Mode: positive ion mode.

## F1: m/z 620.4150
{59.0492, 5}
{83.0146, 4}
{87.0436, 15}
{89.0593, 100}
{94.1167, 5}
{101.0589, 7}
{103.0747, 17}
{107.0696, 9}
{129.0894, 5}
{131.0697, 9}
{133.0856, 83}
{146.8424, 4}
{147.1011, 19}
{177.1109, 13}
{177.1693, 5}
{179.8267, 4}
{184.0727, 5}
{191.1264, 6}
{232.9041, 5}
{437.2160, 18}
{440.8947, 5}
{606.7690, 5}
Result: By mass alone: 147.1011 C7H15O3+, 133.0856 C6H13O3+, 131.0697 C6H11O3+, 107.0696 C4H11O3+, 103.0747 C5H11O2+, 89.0593 C4H9O2+, 87.0436 C4H7O2+. Possible markers: 133.0856 (polyethylene glycol unit), 89.0593 (polyethylene glycol unit). It comes off at 5.4 min.

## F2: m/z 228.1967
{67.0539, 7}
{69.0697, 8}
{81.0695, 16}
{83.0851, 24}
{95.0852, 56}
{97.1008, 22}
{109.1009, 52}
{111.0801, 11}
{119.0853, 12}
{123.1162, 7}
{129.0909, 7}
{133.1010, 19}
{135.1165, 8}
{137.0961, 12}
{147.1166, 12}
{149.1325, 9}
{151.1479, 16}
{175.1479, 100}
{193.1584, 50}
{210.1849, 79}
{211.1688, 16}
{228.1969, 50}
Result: Neutral losses: H2O to 210.1849, H2O + NH3 to 193.1584. By mass alone: 151.1479 C11H19+, 129.0909 C7H13O2+, 123.1162 C9H15+, 111.0801 C7H11O+, 109.1009 C8H13+, 97.1008 C7H13+, 95.0852 C7H11+, 83.0851 C6H11+, 81.0695 C6H9+, 69.0697 C5H9+, 67.0539 C5H7+. It comes off at 7.2 min.

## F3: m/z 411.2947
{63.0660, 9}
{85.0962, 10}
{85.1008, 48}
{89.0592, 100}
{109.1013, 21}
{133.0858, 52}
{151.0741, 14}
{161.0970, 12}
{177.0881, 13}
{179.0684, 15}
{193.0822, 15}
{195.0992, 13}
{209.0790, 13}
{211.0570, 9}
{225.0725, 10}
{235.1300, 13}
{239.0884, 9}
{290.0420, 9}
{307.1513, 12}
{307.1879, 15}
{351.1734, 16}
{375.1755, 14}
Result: Ion C20H43O8+, likely [M+H]+ of C20H42O8; structure open. Likely class: Organooxygen compounds. This scan alone may not settle the call. It comes off at 7.3 min.
Fragment ions: 151.0741: C9H11O2+; 133.0858: C6H13O3+; 109.1013: C8H13+; 89.0592: C4H9O2+; 85.1008: C6H13+
Structure candidates for C20H42O8 [M+H]+, most likely first: CCCCCCOCCOCCOCCOCCOCCOCCOCCO 0.35; CCC(C)CCOCCOCCOCCOCCOCCOCCOCCO 0.05; something else 0.60

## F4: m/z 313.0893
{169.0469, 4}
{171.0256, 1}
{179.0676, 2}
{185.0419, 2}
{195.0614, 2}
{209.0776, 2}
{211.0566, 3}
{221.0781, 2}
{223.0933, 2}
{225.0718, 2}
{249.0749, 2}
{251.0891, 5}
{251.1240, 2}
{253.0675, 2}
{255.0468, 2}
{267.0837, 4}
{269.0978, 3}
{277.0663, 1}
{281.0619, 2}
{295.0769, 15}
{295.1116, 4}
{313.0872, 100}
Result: Ion C12H18NaO8+, likely [M+Na]+ of C12H18O8; structure open. It comes off at 2.4 min.
Fragment ions: 313.0872: C12H18NaO8+ precursor; 295.0769: C12H16NaO7+ (loss of H2O); 281.0619: C11H14NaO7+ (loss of CH4O); 267.0837: C11H16NaO6+ (loss of CH2O2); 255.0468: C9H12NaO7+ (loss of C3H6O); 253.0675: C10H14NaO6+ (loss of C2H4O2); 251.0891: C11H16NaO5+ (loss of CH2O3); 225.0718: C9H14NaO5+ (loss of C3H4O3); 223.0933: C10H16NaO4+ (loss of C2H2O4); 221.0781: C10H14NaO4+ (loss of C2H4O4); 211.0566: C8H12NaO5+ (loss of C4H6O3); 209.0776: C9H14NaO4+ (loss of C3H4O4); 195.0614: C8H12NaO4+ (loss of C4H6O4); 185.0419: C6H10NaO5+ (loss of C6H8O3); 179.0676: C8H12NaO3+ (loss of C4H6O5); 171.0256: C5H8NaO5+ (loss of C7H10O3); 169.0469: C6H10NaO4+ (loss of C6H8O4)

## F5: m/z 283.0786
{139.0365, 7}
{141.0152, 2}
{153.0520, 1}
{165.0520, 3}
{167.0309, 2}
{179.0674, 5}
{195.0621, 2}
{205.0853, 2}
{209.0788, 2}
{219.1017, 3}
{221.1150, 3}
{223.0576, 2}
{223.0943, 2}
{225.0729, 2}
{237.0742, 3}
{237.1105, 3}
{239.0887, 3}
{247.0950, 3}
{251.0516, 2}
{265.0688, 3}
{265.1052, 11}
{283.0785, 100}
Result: Ion C11H16NaO7+, likely [M+Na]+ of C11H16O7; structure open. It comes off at 3.0 min.
Fragment ions: 283.0785: C11H16NaO7+ precursor; 251.0516: C10H12NaO6+ (loss of CH4O); 239.0887: C10H16NaO5+ (loss of CO2); 225.0729: C9H14NaO5+ (loss of C2H2O2); 223.0576: C9H12NaO5+ (loss of C2H4O2); 209.0788: C9H14NaO4+ (loss of C2H2O3); 195.0621: C8H12NaO4+ (loss of C3H4O3); 179.0674: C8H12NaO3+ (loss of C3H4O4); 167.0309: C6H8NaO4+ (loss of C5H8O3); 165.0520: C7H10NaO3+ (loss of C4H6O4); 153.0520: C6H10NaO3+ (loss of C5H6O4); 141.0152: C4H6NaO4+ (loss of C7H10O3); 139.0365: C5H8NaO3+ (loss of C6H8O4)

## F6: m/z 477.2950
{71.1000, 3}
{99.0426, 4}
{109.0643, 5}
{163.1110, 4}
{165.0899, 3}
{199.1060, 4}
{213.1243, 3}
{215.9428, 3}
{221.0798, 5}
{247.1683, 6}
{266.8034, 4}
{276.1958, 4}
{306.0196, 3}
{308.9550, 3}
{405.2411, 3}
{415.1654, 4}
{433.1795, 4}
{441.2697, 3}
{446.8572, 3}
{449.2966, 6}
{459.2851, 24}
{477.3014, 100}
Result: Neutral losses: H2O to 459.2851. By mass alone: 163.1110 C11H15O+, 109.0643 C7H9O+. It comes off at 5.5 min.

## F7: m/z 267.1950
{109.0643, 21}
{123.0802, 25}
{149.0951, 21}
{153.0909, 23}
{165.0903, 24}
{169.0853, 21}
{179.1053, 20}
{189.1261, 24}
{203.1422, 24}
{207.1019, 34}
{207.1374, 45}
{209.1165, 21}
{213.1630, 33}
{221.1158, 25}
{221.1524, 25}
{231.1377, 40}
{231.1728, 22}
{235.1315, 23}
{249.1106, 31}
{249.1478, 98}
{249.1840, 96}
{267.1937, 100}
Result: The ion is C16H27O3+. It comes off at 6.5 min.
Fragment ions: 267.1937: C16H27O3+ precursor; 249.1840: C16H25O2+ (loss of H2O); 231.1728: C16H23O+ (loss of 2 H2O); 221.1524: C14H21O2+ (loss of C2H6O); 213.1630: C16H21+ (loss of 3 H2O); 209.1165: C12H17O3+ (loss of C4H10); 207.1374: C13H19O2+ (loss of C3H8O); 203.1422: C14H19O+ (loss of C2H8O2); 189.1261: C13H17O+ (loss of C3H10O2); 179.1053: C11H15O2+ (loss of C5H12O); 169.0853: C9H13O3+ (loss of C7H14); 165.0903: C10H13O2+ (loss of C6H14O); 153.0909: C9H13O2+ (loss of C7H14O); 149.0951: C10H13O+ (loss of C6H14O2); 123.0802: C8H11O+ (loss of C8H16O2); 109.0643: C7H9O+ (loss of C9H18O2)

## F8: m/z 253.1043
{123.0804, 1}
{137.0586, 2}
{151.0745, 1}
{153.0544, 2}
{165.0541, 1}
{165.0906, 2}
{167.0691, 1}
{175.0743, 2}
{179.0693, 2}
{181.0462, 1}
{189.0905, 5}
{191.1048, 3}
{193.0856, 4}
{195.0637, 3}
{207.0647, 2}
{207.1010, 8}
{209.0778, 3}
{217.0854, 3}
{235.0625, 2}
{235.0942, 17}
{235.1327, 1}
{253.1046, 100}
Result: Best ion formula, uncertain: C11H18NaO5+. The call may need more than this one scan. It comes off at 3.0 min.
Fragment ions: 253.1046: C11H18NaO5+ precursor; 235.0942: C11H16NaO4+ (loss of H2O); 209.0778: C9H14NaO4+ (loss of C2H4O); 193.0856: C11H13O3+ (loss of H5NaO2); 181.0462: C7H10NaO4+ (loss of C4H8O); 179.0693: C10H11O3+ (loss of CH7NaO2); 175.0743: C11H11O2+ (loss of H7NaO3); 167.0691: C9H11O3+ (loss of C2H7NaO2); 165.0906: C10H13O2+ (loss of CH5NaO3); 165.0541: C9H9O3+ (loss of C2H9NaO2); 153.0544: C8H9O3+ (loss of C3H9NaO2); 151.0745: C9H11O2+ (loss of C2H7NaO3); 137.0586: C8H9O2+ (loss of C3H9NaO3); 123.0804: C8H11O+ (loss of C3H7NaO4)

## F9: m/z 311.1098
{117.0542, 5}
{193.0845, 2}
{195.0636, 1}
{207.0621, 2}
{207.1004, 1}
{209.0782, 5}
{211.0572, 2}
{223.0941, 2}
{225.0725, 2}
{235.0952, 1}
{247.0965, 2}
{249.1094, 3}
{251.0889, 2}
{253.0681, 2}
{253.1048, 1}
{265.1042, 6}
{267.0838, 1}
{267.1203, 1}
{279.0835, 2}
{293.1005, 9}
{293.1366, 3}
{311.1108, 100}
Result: Neutral losses: CH4O to 279.0835, CO2 to 267.1203, CH2O2 to 265.1042, C2H4O2 to 251.0889. By mass alone: 117.0542 C5H9O3+. It comes off at 3.4 min.

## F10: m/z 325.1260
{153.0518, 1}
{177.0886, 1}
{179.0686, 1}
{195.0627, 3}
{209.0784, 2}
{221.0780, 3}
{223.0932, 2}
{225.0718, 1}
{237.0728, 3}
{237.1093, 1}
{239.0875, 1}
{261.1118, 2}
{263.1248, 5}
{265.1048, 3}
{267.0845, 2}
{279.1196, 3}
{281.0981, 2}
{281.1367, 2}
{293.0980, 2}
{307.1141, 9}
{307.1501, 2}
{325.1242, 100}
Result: Ion C14H22NaO7+, likely [M+Na]+ of C14H22O7; structure open. It comes off at 3.8 min.
Fragment ions: 325.1242: C14H22NaO7+ precursor; 307.1141: C14H20NaO6+ (loss of H2O); 293.0980: C13H18NaO6+ (loss of CH4O); 281.0981: C12H18NaO6+ (loss of C2H4O); 279.1196: C13H20NaO5+ (loss of CH2O2); 265.1048: C12H18NaO5+ (loss of C2H4O2); 263.1248: C13H20NaO4+ (loss of CH2O3); 239.0875: C10H16NaO5+ (loss of C4H6O2); 237.1093: C11H18NaO4+ (loss of C3H4O3); 237.0728: C10H14NaO5+ (loss of C4H8O2); 225.0718: C9H14NaO5+ (loss of C5H8O2); 223.0932: C10H16NaO4+ (loss of C4H6O3); 221.0780: C10H14NaO4+ (loss of C4H8O3); 209.0784: C9H14NaO4+ (loss of C5H8O3); 195.0627: C8H12NaO4+ (loss of C6H10O3); 177.0886: C9H14NaO2+ (loss of C5H8O5); 153.0518: C6H10NaO3+ (loss of C8H12O4)

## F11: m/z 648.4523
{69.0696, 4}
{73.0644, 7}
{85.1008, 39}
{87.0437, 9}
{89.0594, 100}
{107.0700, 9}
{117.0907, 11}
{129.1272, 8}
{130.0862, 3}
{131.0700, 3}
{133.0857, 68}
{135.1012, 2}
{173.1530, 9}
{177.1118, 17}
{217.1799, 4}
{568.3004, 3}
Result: Tentatively CCCCCCOCCOCCOCCOCCOCCOCCOCCOCCOCCOCCOCCOCCO (C30H62O13, [M+NH4]+). Likely class: Organooxygen compounds. It comes off at 7.6 min.
Fragment ions: 177.1118: C8H17O4+; 173.1530: C10H21O2+; 133.0857: C6H13O3+; 129.1272: C8H17O+; 117.0907: C6H13O2+; 107.0700: C4H11O3+; 89.0594: C4H9O2+; 87.0437: C4H7O2+; 85.1008: C6H13+; 73.0644: C4H9O+; 69.0696: C5H9+
Structure candidates for C30H62O13 [M+NH4]+, most likely first: CCCCCCOCCOCCOCCOCCOCCOCCOCCOCCOCCOCCOCCOCCO 0.53; CCC(C)CCOCCOCCOCCOCCOCCOCCOCCOCCOCCOCCOCCOCCO (in silico) 0.03; something else 0.44

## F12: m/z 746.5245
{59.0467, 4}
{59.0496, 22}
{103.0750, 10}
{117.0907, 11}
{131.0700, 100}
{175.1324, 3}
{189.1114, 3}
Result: Ion C36H76NO14+, likely [M+NH4]+ of C36H72O14; structure open. It comes off at 9.0 min.
Fragment ions: 131.0700: C6H11O3+; 117.0907: C6H13O2+; 103.0750: C5H11O2+; 59.0496: C3H7O+
Structure candidates for C36H72O14 [M+NH4]+, most likely first: CC(O)COC(C)COC(C)COC(C)COC(C)COC(C)COC(C)COC(C)COC(C)COC(C)COC(C)COC(C)C(=O)O (in silico) 0.10; CC(O)COC(C)COC(C)COC(C)COC(C)COC(C)COC(C)COC(C)COC(C)COC(C)COC(C)COCCC(=O)O 0.05; something else 0.85

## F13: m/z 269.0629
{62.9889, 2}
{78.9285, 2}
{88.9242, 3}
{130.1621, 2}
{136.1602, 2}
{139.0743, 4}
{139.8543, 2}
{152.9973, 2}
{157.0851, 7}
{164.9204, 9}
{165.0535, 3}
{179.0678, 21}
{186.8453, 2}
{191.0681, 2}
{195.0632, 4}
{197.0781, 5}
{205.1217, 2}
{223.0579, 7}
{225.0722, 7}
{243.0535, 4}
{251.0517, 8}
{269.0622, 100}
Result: Best ion formula, uncertain: C10H14NaO7+. It comes off at 0.7 min.
Fragment ions: 269.0622: C10H14NaO7+ precursor; 251.0517: C10H12NaO6+ (loss of H2O); 225.0722: C9H14NaO5+ (loss of CO2); 223.0579: C9H12NaO5+ (loss of CH2O2); 197.0781: C8H14NaO4+ (loss of C2O3); 195.0632: C8H12NaO4+ (loss of C2H2O3); 191.0681: C9H12NaO3+ (loss of CH2O4); 179.0678: C8H12NaO3+ (loss of C2H2O4); 165.0535: C9H9O3+ (loss of CH5NaO4); 157.0851: C8H13O3+ (loss of C2HNaO4); 139.0743: C8H11O2+ (loss of C2H3NaO5)

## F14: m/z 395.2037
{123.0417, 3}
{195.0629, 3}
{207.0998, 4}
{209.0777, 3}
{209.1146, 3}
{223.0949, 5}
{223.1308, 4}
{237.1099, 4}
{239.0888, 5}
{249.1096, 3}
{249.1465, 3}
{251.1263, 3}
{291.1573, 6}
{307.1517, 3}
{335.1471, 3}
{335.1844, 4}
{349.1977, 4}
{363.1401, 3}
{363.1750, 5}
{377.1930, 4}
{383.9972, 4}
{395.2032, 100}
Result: Best ion formula, uncertain: C19H32NaO7+. It comes off at 6.9 min.
Fragment ions: 395.2032: C19H32NaO7+ precursor; 377.1930: C19H30NaO6+ (loss of H2O); 349.1977: C18H30NaO5+ (loss of CH2O2); 335.1844: C19H27O5+ (loss of H5NaO2); 307.1517: C15H24NaO5+ (loss of C4H8O2); 291.1573: C17H23O4+ (loss of C2H9NaO3); 251.1263: C14H19O4+ (loss of C5H13NaO3); 249.1465: C13H22NaO3+ (loss of C6H10O4); 249.1096: C12H18NaO4+ (loss of C7H14O3); 239.0888: C10H16NaO5+ (loss of C9H16O2); 237.1099: C11H18NaO4+ (loss of C8H14O3); 223.1308: C11H20NaO3+ (loss of C8H12O4); 223.0949: C12H15O4+ (loss of C7H17NaO3); 209.1146: C10H18NaO3+ (loss of C9H14O4); 209.0777: C9H14NaO4+ (loss of C10H18O3); 195.0629: C8H12NaO4+; 123.0417: C5H8NaO2+

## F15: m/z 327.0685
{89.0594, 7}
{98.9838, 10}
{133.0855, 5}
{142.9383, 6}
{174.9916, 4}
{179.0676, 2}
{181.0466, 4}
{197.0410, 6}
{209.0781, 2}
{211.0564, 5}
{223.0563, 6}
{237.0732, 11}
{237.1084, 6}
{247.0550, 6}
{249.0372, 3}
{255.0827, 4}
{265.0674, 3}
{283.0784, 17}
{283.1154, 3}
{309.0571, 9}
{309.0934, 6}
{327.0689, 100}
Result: Best ion formula, uncertain: C12H16NaO9+. It comes off at 0.7 min.
Fragment ions: 327.0689: C12H16NaO9+ precursor; 309.0571: C12H14NaO8+ (loss of H2O); 283.0784: C11H16NaO7+ (loss of CO2); 265.0674: C11H14NaO6+ (loss of CH2O3); 255.0827: C10H16NaO6+ (loss of C2O3); 249.0372: C10H10NaO6+ (loss of C2H6O3); 237.0732: C10H14NaO5+ (loss of C2H2O4); 223.0563: C9H12NaO5+ (loss of C3H4O4); 211.0564: C8H12NaO5+ (loss of C4H4O4); 209.0781: C9H14NaO4+ (loss of C3H2O5); 197.0410: C7H10NaO5+ (loss of C5H6O4); 181.0466: C7H10NaO4+ (loss of C5H6O5); 179.0676: C8H12NaO3+ (loss of C4H4O6); 133.0855: C6H13O3+ (loss of C6H3NaO6); 89.0594: C4H9O2+

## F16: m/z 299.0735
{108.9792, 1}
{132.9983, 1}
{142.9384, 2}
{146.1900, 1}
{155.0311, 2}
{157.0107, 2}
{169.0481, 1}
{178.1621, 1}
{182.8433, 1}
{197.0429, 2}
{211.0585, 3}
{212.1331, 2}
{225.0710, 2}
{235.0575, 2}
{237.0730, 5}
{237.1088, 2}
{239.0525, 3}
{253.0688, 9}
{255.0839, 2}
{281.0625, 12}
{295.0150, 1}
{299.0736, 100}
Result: Best ion formula, uncertain: C11H16NaO8+. It comes off at 1.8 min.

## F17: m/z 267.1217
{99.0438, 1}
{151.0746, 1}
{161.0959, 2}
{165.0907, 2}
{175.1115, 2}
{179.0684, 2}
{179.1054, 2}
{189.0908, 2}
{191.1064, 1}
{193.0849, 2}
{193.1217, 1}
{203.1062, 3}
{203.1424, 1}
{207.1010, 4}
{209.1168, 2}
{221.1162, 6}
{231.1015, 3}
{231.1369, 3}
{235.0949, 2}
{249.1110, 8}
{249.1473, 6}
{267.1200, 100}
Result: Neutral losses: H2O to 249.1110, CH2O2 to 221.1162, C2H4O2 to 207.1010, CH2O2 + H2O to 203.1062. By mass alone: 99.0438 C5H7O2+. It comes off at 4.5 min.

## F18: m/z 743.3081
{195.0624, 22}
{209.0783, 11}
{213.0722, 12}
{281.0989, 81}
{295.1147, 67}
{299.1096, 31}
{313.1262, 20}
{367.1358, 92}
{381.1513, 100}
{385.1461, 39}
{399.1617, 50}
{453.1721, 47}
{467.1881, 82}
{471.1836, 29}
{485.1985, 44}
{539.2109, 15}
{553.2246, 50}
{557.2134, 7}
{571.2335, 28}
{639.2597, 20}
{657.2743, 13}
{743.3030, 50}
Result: Formula candidates: C33H52NaO17+ (100% of fragment height). Top candidate: [M+Na]+ of C33H52O17. Under C33H52NaO17+: peaks explained: 657.2743 C31H45O15+, 639.2597 C29H44NaO14+, 571.2335 C25H40NaO13+, 539.2109 C26H35O12+, 485.1985 C21H34NaO11+, 453.1721 C20H30NaO10+, 399.1617 C17H28NaO9+, 385.1461 C16H26NaO9+, 381.1513 C17H26NaO8+, 367.1358 C16H24NaO8+, 313.1262 C15H21O7+, 299.1096 C12H20NaO7+, 295.1147 C13H20NaO6+, 281.0989 C12H18NaO6+, 213.0722 C8H14NaO5+, 209.0783 C9H14NaO4+, 195.0624 C8H12NaO4+. It comes off at 8.5 min.

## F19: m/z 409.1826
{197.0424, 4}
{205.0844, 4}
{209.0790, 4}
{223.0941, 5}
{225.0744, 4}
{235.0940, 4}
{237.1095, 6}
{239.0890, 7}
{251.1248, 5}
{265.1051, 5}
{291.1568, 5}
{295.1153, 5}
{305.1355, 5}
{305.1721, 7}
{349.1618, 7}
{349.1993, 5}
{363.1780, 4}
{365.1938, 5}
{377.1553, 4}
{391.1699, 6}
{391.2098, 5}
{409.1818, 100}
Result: Best ion formula, uncertain: C19H30NaO8+. It comes off at 6.3 min.
Fragment ions: 409.1818: C19H30NaO8+ precursor; 377.1553: C18H26NaO7+ (loss of CH4O); 365.1938: C18H30NaO6+ (loss of CO2); 363.1780: C18H28NaO6+ (loss of CH2O2); 349.1618: C17H26NaO6+ (loss of C2H4O2); 305.1721: C16H26NaO4+ (loss of C3H4O4); 305.1355: C15H22NaO5+ (loss of C4H8O3); 295.1153: C13H20NaO6+ (loss of C6H10O2); 291.1568: C15H24NaO4+ (loss of C4H6O4); 251.1248: C12H20NaO4+ (loss of C7H10O4); 239.0890: C10H16NaO5+ (loss of C9H14O3); 237.1095: C11H18NaO4+ (loss of C8H12O4); 235.0940: C11H16NaO4+ (loss of C8H14O4); 225.0744: C11H13O5+ (loss of C8H17NaO3); 223.0941: C10H16NaO4+ (loss of C9H14O4); 197.0424: C7H10NaO5+

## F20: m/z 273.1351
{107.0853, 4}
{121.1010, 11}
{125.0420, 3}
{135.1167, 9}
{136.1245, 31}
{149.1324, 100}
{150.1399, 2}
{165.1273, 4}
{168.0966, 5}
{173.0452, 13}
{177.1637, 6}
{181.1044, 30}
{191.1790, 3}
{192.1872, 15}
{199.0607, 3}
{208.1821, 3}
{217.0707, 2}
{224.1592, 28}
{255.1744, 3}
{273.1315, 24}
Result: Formula candidates: C14H17N4O2+ (53% of fragment height). By mass alone: 149.1324 C11H17+, 135.1167 C10H15+, 121.1010 C9H13+. It comes off at 8.8 min.

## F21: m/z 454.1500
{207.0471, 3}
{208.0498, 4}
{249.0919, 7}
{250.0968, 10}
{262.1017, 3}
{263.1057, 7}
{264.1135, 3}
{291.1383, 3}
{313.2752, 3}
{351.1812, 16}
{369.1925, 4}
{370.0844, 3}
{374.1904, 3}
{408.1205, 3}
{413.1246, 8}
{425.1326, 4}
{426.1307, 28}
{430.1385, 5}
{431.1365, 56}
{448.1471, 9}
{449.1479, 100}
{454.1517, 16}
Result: Likely iron adduct ion: FeC17H35N2O6Cl+. It comes off at 9.1 min.

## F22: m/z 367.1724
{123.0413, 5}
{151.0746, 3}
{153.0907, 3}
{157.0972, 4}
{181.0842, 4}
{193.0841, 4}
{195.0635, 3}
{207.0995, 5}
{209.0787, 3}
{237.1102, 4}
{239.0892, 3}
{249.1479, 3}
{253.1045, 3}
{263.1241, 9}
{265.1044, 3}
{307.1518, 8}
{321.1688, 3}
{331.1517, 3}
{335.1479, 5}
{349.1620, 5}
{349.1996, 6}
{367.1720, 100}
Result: Best ion formula, uncertain: C17H28NaO7+. The call may need more than this one scan. It comes off at 6.3 min.
Fragment ions: 367.1720: C17H28NaO7+ precursor; 349.1620: C17H26NaO6+ (loss of H2O); 307.1518: C15H24NaO5+ (loss of C2H4O2); 265.1044: C12H18NaO5+ (loss of C5H10O2); 263.1241: C13H20NaO4+ (loss of C4H8O3); 253.1045: C11H18NaO5+ (loss of C6H10O2); 249.1479: C15H21O3+ (loss of C2H7NaO4); 239.0892: C10H16NaO5+ (loss of C7H12O2); 209.0787: C9H14NaO4+ (loss of C8H14O3); 207.0995: C10H16NaO3+ (loss of C7H12O4); 153.0907: C9H13O2+; 151.0746: C9H11O2+; 123.0413: C5H8NaO2+

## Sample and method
Source given for the study: environmental samples
Mass spectrometer: LTQ Orbitrap Elite
This injection: material: aerosol; site: Imperial Beach; setting: coastal air; method: LC-MS/MS positive mode, LTQ Orbitrap Elite; latitude and longitude as deposited: 32.58 N, 117.13 W
Data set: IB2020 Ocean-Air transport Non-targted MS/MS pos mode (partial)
